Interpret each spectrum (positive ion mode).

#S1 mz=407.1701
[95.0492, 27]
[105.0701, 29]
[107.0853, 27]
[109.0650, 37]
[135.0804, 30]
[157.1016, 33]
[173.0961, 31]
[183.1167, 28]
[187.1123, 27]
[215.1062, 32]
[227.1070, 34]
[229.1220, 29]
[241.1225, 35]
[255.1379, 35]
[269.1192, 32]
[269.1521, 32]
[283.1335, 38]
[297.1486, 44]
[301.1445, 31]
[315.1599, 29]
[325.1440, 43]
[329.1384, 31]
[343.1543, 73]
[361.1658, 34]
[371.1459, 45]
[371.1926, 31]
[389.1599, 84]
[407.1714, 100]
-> Likely formula C21H26O8 ([M+H]+, ion C21H27O8+). (p = 0.85). Eluted at 315 s.
Assigned peaks: 407.1714: C21H27O8+ (precursor); 389.1599: C21H25O7+; 361.1658: C20H25O6+; 343.1543: C20H23O5+; 329.1384: C19H21O5+; 325.1440: C20H21O4+; 315.1599: C19H23O4+; 301.1445: C18H21O4+; 297.1486: C19H21O3+; 283.1335: C18H19O3+; 255.1379: C17H19O2+; 241.1225: C16H17O2+; 229.1220: C15H17O2+; 227.1070: C15H15O2+; 215.1062: C14H15O2+; 187.1123: C13H15O+; 183.1167: C14H15+; 173.0961: C12H13O+; 157.1016: C12H13+; 135.0804: C9H11O+; 109.0650: C7H9O+; 107.0853: C8H11+; 105.0701: C8H9+; 95.0492: C6H7O+

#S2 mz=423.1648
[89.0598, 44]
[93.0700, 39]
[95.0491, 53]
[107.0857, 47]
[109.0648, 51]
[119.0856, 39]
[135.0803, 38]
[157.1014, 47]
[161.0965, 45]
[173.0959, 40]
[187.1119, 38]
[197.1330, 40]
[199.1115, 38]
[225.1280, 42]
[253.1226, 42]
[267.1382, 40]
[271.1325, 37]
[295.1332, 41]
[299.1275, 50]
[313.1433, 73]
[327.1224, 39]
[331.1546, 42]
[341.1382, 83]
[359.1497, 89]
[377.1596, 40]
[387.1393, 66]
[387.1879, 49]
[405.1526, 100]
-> Likely formula C21H26O9 ([M+H]+, ion C21H27O9+). (p = 0.92). Eluted at 316 s.
Assigned peaks: 377.1596: C20H25O7+; 359.1497: C20H23O6+; 341.1382: C20H21O5+; 331.1546: C19H23O5+; 327.1224: C19H19O5+; 313.1433: C19H21O4+; 299.1275: C18H19O4+; 295.1332: C19H19O3+; 271.1325: C17H19O3+; 267.1382: C18H19O2+; 253.1226: C17H17O2+; 225.1280: C16H17O+; 199.1115: C14H15O+; 197.1330: C15H17+; 187.1119: C13H15O+; 173.0959: C12H13O+; 161.0965: C11H13O+; 157.1014: C12H13+; 135.0803: C9H11O+; 119.0856: C9H11+; 109.0648: C7H9O+; 107.0857: C8H11+; 95.0491: C6H7O+; 93.0700: C7H9+; 89.0598: C4H9O2+

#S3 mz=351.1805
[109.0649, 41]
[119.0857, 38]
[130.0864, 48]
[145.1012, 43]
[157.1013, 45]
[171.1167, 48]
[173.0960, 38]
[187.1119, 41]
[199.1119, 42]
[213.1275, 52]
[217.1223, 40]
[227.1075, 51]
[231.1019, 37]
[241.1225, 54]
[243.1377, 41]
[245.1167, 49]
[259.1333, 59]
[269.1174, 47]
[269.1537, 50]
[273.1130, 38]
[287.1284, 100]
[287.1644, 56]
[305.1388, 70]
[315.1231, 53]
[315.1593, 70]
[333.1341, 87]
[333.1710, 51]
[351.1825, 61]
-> Likely formula C19H26O6 ([M+H]+, ion C19H27O6+). (p = 0.89). Eluted at 318 s.
Assigned peaks: 351.1825: C19H27O6+ (precursor); 333.1710: C19H25O5+; 315.1593: C19H23O4+; 305.1388: C17H21O5+; 287.1644: C18H23O3+; 287.1284: C17H19O4+; 273.1130: C16H17O4+; 269.1537: C18H21O2+; 269.1174: C17H17O3+; 259.1333: C16H19O3+; 245.1167: C15H17O3+; 243.1377: C16H19O2+; 241.1225: C16H17O2+; 231.1019: C14H15O3+; 217.1223: C14H17O2+; 213.1275: C15H17O+; 199.1119: C14H15O+; 187.1119: C13H15O+; 173.0960: C12H13O+; 171.1167: C13H15+; 157.1013: C12H13+; 119.0857: C9H11+; 109.0649: C7H9O+

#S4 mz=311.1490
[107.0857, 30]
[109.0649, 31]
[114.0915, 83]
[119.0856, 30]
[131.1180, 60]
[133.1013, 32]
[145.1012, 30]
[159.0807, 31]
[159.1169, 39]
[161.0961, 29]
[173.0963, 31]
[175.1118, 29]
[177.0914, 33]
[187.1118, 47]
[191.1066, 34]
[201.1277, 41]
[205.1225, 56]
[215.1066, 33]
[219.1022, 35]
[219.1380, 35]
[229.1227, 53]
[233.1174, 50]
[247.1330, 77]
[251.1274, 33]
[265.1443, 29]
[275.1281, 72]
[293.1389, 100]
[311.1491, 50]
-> Likely formula C16H22O6 ([M+H]+, ion C16H23O6+). (p = 0.86). Eluted at 318 s.
Assigned peaks: 311.1491: C16H23O6+ (precursor); 293.1389: C16H21O5+; 275.1281: C16H19O4+; 265.1443: C15H21O4+; 251.1274: C14H19O4+; 247.1330: C15H19O3+; 233.1174: C14H17O3+; 229.1227: C15H17O2+; 219.1380: C14H19O2+; 219.1022: C13H15O3+; 215.1066: C14H15O2+; 205.1225: C13H17O2+; 201.1277: C14H17O+; 191.1066: C12H15O2+; 187.1118: C13H15O+; 177.0914: C11H13O2+; 175.1118: C12H15O+; 173.0963: C12H13O+; 161.0961: C11H13O+; 159.1169: C12H15+; 159.0807: C11H11O+; 119.0856: C9H11+; 109.0649: C7H9O+; 107.0857: C8H11+

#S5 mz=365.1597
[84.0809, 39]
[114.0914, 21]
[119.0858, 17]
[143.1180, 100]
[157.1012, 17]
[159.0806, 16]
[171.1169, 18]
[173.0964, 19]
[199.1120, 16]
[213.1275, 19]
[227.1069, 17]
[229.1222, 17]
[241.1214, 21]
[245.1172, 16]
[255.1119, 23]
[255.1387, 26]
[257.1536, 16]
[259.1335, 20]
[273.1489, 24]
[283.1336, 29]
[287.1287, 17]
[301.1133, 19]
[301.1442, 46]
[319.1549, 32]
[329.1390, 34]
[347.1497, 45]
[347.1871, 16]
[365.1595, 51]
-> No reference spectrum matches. Formula candidates: C20H21N4O3+ (score 0.16, explains 91%). Neutral losses: H2O to 347.1497, 2 H2O to 329.1390, CH2O2 to 319.1549, CH2O2 + H2O to 301.1442. Low-mass fragments fit 171.1169 C13H15+, 157.1012 C12H13+, 143.1180 C7H15N2O+, 119.0858 C9H11+, 114.0914 C6H12NO+, 84.0809 C5H10N+. Eluted at 319 s.

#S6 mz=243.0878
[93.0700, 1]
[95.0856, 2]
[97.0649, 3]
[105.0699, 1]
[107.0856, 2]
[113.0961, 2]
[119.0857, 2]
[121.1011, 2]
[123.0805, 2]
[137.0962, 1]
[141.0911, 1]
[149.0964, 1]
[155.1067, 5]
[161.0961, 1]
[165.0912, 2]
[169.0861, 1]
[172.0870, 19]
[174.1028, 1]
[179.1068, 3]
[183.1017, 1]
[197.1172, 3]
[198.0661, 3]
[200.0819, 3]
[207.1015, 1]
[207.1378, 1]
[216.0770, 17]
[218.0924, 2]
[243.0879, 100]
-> Likely lumichrome, Cc1cc2nc3[nH]c(=O)[nH]c(=O)c3nc2cc1C or a close isomer (C12H10N4O2, [M+H]+). (p = 0.88). Eluted at 319 s.
Assigned peaks: 243.0879: C12H11N4O2+ (precursor); 216.0770: C11H10N3O2+; 200.0819: C11H10N3O+; 198.0661: C11H8N3O+; 172.0870: C10H10N3+; 119.0857: C9H11+; 105.0699: C8H9+

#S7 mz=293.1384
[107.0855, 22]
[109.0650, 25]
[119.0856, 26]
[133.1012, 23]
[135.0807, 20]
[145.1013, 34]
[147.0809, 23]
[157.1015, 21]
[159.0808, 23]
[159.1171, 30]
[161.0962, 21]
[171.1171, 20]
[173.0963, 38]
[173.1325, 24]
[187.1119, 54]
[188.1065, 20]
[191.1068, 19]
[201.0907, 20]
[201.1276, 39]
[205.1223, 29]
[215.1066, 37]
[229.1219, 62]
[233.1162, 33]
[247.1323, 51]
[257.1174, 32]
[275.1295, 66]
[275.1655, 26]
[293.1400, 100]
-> The ion is C16H21O5+. (p = 1.00). Eluted at 320 s.
Assigned peaks: 293.1400: C16H21O5+ (precursor); 257.1174: C16H17O3+; 247.1323: C15H19O3+; 229.1219: C15H17O2+; 215.1066: C14H15O2+; 205.1223: C13H17O2+; 201.1276: C14H17O+; 201.0907: C13H13O2+; 191.1068: C12H15O2+; 187.1119: C13H15O+; 173.1325: C13H17+; 173.0963: C12H13O+; 171.1171: C13H15+; 161.0962: C11H13O+; 159.1171: C12H15+; 159.0808: C11H11O+; 157.1015: C12H13+; 147.0809: C10H11O+; 135.0807: C9H11O+; 119.0856: C9H11+; 109.0650: C7H9O+; 107.0855: C8H11+

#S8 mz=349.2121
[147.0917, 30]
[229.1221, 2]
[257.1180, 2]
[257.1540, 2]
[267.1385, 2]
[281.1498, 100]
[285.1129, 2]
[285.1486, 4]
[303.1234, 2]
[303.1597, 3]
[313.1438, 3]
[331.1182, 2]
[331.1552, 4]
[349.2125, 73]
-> Best ion formula, uncertain: C19H29N2O4+. (p = 0.58). Eluted at 320 s.
Assigned peaks: 349.2125: C19H29N2O4+ (precursor); 285.1486: C18H21O3+; 281.1498: C14H21N2O4+; 147.0917: C9H11N2+

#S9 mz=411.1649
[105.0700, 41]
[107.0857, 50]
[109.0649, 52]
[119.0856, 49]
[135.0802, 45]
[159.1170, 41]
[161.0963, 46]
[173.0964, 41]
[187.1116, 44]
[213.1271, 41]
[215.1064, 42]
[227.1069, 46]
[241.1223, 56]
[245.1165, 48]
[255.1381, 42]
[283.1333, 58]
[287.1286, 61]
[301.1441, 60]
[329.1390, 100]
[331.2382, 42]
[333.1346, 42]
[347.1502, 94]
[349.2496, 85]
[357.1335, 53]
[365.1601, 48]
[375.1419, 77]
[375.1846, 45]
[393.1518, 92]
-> [M+H]+ of C20H26O9; a weak lead is Bruceine D, CC1=CC(=O)C(O)C2(C)C1CC1OC(=O)C(O)C3(O)C4(C)OCC13C2C(O)C4O or something close to it. (p = 0.68). Eluted at 323 s.
Assigned peaks: 365.1601: C19H25O7+; 357.1335: C20H21O6+; 347.1502: C19H23O6+; 333.1346: C18H21O6+; 329.1390: C19H21O5+; 301.1441: C18H21O4+; 287.1286: C17H19O4+; 283.1333: C18H19O3+; 255.1381: C17H19O2+; 245.1165: C15H17O3+; 241.1223: C16H17O2+; 227.1069: C15H15O2+; 215.1064: C14H15O2+; 213.1271: C15H17O+; 187.1116: C13H15O+; 173.0964: C12H13O+; 161.0963: C11H13O+; 159.1170: C12H15+; 135.0802: C9H11O+; 119.0856: C9H11+; 109.0649: C7H9O+; 107.0857: C8H11+; 105.0700: C8H9+

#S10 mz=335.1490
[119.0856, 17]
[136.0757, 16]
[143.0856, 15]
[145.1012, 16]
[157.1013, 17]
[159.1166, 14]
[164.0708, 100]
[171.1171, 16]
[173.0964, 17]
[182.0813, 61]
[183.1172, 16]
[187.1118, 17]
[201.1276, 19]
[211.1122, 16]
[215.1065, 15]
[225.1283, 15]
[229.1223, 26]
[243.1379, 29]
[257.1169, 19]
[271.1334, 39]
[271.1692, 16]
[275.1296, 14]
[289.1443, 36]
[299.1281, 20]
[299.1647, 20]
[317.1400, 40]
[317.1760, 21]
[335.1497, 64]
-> The ion is C18H23O6+. (p = 0.96). Eluted at 325 s.
Assigned peaks: 335.1497: C18H23O6+ (precursor); 299.1281: C18H19O4+; 289.1443: C17H21O4+; 271.1334: C17H19O3+; 257.1169: C16H17O3+; 243.1379: C16H19O2+; 229.1223: C15H17O2+; 225.1283: C16H17O+; 215.1065: C14H15O2+; 211.1122: C15H15O+; 201.1276: C14H17O+; 187.1118: C13H15O+; 183.1172: C14H15+; 173.0964: C12H13O+; 171.1171: C13H15+; 159.1166: C12H15+; 157.1013: C12H13+; 143.0856: C11H11+; 119.0856: C9H11+

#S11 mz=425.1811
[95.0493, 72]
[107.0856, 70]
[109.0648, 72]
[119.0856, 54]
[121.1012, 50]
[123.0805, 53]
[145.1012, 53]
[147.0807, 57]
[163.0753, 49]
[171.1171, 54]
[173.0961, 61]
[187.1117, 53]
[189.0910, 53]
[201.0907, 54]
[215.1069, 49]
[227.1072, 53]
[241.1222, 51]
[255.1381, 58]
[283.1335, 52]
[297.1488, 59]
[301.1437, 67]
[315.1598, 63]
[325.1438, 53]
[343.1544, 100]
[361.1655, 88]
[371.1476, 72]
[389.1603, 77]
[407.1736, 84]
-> Likely formula C21H28O9 ([M+H]+, ion C21H29O9+). (p = 0.88). Eluted at 327 s.
Assigned peaks: 389.1603: C21H25O7+; 361.1655: C20H25O6+; 343.1544: C20H23O5+; 325.1438: C20H21O4+; 315.1598: C19H23O4+; 301.1437: C18H21O4+; 297.1488: C19H21O3+; 283.1335: C18H19O3+; 255.1381: C17H19O2+; 241.1222: C16H17O2+; 227.1072: C15H15O2+; 215.1069: C14H15O2+; 201.0907: C13H13O2+; 189.0910: C12H13O2+; 187.1117: C13H15O+; 173.0961: C12H13O+; 171.1171: C13H15+; 163.0753: C10H11O2+; 147.0807: C10H11O+; 123.0805: C8H11O+; 119.0856: C9H11+; 109.0648: C7H9O+; 107.0856: C8H11+; 95.0493: C6H7O+

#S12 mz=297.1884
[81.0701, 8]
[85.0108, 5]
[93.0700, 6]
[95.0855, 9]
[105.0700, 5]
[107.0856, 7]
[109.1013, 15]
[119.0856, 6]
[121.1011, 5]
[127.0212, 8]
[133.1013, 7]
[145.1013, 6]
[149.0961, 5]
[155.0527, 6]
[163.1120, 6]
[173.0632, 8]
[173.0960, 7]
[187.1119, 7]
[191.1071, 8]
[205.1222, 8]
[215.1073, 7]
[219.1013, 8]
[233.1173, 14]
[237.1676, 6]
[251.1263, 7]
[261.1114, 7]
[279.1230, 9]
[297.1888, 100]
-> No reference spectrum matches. No formula scored well. Neutral losses: C2H4O2 to 237.1676. Low-mass fragments fit 163.1120 C11H15O+, 149.0961 C10H13O+, 119.0856 C9H11+, 109.1013 C8H13+, 107.0856 C8H11+, 105.0700 C8H9+, 95.0855 C7H11+, 93.0700 C7H9+, 81.0701 C6H9+. Eluted at 327 s.

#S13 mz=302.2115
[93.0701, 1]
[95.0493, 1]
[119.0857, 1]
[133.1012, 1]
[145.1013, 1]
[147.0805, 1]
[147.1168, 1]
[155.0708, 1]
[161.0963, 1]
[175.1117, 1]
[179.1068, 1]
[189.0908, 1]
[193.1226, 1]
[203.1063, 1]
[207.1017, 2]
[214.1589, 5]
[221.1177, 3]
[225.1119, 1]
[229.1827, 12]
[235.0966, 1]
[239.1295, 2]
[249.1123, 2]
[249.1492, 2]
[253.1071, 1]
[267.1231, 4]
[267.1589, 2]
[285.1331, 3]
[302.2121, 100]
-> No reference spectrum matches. No formula scored well. Low-mass fragments fit 147.1168 C11H15+, 119.0857 C9H11+, 95.0493 C6H7O+, 93.0701 C7H9+. Eluted at 328 s.

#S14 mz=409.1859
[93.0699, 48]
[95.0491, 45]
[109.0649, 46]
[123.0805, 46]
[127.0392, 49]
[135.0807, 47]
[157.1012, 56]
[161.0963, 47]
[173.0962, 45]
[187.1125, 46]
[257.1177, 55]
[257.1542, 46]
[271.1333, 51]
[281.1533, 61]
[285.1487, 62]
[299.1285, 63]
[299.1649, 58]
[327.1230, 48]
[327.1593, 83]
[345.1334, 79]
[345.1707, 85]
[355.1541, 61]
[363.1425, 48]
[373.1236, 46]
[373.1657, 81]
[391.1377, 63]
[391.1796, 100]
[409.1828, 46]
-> Likely formula C21H28O8 ([M+H]+, ion C21H29O8+). (p = 0.90). Eluted at 328 s.
Assigned peaks: 409.1828: C21H29O8+ (precursor); 373.1657: C21H25O6+; 355.1541: C21H23O5+; 345.1707: C20H25O5+; 345.1334: C19H21O6+; 327.1593: C20H23O4+; 327.1230: C19H19O5+; 299.1649: C19H23O3+; 299.1285: C18H19O4+; 285.1487: C18H21O3+; 281.1533: C19H21O2+; 271.1333: C17H19O3+; 257.1542: C17H21O2+; 257.1177: C16H17O3+; 187.1125: C13H15O+; 173.0962: C12H13O+; 161.0963: C11H13O+; 157.1012: C12H13+; 135.0807: C9H11O+; 127.0392: C6H7O3+; 123.0805: C8H11O+; 109.0649: C7H9O+; 95.0491: C6H7O+; 93.0699: C7H9+

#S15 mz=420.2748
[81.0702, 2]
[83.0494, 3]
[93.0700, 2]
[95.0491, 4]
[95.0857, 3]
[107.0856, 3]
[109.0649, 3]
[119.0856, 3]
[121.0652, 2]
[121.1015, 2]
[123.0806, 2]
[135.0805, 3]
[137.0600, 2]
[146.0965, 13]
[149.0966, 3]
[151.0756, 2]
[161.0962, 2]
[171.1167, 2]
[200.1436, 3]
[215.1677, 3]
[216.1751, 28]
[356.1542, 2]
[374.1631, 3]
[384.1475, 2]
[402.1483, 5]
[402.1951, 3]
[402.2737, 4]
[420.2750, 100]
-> Likely formula C24H37NO5 ([M+H]+, ion C24H38NO5+). (p = 0.81). Eluted at 333 s.
Assigned peaks: 420.2750: C24H38NO5+ (precursor); 216.1751: C15H22N+; 200.1436: C14H18N+; 171.1167: C13H15+; 161.0962: C11H13O+; 151.0756: C9H11O2+; 149.0966: C10H13O+; 146.0965: C10H12N+; 137.0600: C8H9O2+; 135.0805: C9H11O+; 123.0806: C8H11O+; 121.0652: C8H9O+; 119.0856: C9H11+; 109.0649: C7H9O+; 107.0856: C8H11+; 95.0857: C7H11+; 95.0491: C6H7O+; 93.0700: C7H9+; 83.0494: C5H7O+; 81.0702: C6H9+

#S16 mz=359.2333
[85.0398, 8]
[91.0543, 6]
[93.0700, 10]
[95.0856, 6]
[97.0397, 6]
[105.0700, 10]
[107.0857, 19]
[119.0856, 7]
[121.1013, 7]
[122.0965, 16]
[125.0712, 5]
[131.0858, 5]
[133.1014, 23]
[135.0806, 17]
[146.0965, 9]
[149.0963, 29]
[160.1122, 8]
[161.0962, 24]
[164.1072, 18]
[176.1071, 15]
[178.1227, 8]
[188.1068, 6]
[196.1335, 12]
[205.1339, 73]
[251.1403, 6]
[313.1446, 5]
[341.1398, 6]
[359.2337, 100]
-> Likely formula C21H30N2O3 ([M+H]+, ion C21H31N2O3+). (p = 0.82). Eluted at 333 s.
Assigned peaks: 359.2337: C21H31N2O3+ (precursor); 205.1339: C12H17N2O+; 196.1335: C11H18NO2+; 188.1068: C12H14NO+; 178.1227: C11H16NO+; 176.1071: C11H14NO+; 164.1072: C10H14NO+; 161.0962: C11H13O+; 160.1122: C11H14N+; 149.0963: C10H13O+; 146.0965: C10H12N+; 135.0806: C9H11O+; 131.0858: C10H11+; 125.0712: C6H9N2O+; 122.0965: C8H12N+; 119.0856: C9H11+; 107.0857: C8H11+; 105.0700: C8H9+; 97.0397: C4H5N2O+; 95.0856: C7H11+; 93.0700: C7H9+; 91.0543: C7H7+; 85.0398: C3H5N2O+

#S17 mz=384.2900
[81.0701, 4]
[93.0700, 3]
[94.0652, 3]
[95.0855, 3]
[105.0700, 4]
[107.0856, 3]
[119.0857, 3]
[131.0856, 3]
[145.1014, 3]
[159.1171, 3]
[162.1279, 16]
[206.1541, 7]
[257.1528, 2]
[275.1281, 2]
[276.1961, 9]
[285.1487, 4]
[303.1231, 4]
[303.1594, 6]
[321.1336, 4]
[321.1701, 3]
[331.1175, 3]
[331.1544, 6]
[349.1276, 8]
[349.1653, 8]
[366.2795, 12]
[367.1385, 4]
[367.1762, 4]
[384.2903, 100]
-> Best ion formula, uncertain: C25H38NO2+. (p = 0.84). Eluted at 335 s.
Assigned peaks: 384.2903: C25H38NO2+ (precursor); 366.2795: C25H36NO+; 276.1961: C17H26NO2+; 206.1541: C13H20NO+; 162.1279: C11H16N+; 159.1171: C12H15+; 131.0856: C10H11+; 119.0857: C9H11+; 107.0856: C8H11+; 105.0700: C8H9+; 95.0855: C7H11+; 94.0652: C6H8N+; 93.0700: C7H9+; 81.0701: C6H9+

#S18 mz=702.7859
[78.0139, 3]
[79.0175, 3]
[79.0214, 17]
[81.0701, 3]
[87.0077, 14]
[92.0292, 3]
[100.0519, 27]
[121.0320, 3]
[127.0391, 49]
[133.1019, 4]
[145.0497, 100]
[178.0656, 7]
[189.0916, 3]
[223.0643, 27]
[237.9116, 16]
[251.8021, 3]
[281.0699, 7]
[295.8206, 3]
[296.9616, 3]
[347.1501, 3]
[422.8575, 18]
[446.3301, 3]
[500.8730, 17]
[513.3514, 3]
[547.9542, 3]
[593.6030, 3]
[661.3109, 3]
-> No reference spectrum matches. No formula scored well. Low-mass fragments fit 145.0497 C6H9O4+, 127.0391 C6H7O3+, 87.0077 C3H3O3+. Eluted at 338 s.

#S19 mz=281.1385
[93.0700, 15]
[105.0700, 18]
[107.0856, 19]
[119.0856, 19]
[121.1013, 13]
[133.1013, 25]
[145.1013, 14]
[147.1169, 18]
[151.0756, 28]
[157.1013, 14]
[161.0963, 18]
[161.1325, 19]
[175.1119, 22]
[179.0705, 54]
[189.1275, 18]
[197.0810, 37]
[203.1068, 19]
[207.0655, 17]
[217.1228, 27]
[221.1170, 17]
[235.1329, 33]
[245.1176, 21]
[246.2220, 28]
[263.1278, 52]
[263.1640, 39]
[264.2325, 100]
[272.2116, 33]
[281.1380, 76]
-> Likely formula C15H20O5 ([M+H]+, ion C15H21O5+). (p = 0.85). Eluted at 341 s.
Assigned peaks: 281.1380: C15H21O5+ (precursor); 263.1278: C15H19O4+; 245.1176: C15H17O3+; 235.1329: C14H19O3+; 221.1170: C13H17O3+; 217.1228: C14H17O2+; 207.0655: C11H11O4+; 203.1068: C13H15O2+; 197.0810: C10H13O4+; 189.1275: C13H17O+; 179.0705: C10H11O3+; 175.1119: C12H15O+; 161.1325: C12H17+; 161.0963: C11H13O+; 157.1013: C12H13+; 151.0756: C9H11O2+; 147.1169: C11H15+; 119.0856: C9H11+; 107.0856: C8H11+; 105.0700: C8H9+; 93.0700: C7H9+

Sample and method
Source given for the study: environmental samples
Acquired on: Q Exactive
Study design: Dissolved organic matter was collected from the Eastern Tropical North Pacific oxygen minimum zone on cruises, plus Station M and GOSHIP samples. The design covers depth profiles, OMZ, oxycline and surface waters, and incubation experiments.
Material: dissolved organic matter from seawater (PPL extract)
Extract: solid phase extraction (PPL), methanol
Method: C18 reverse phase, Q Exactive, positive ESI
Project: Lab ETNP 2017 and 2018
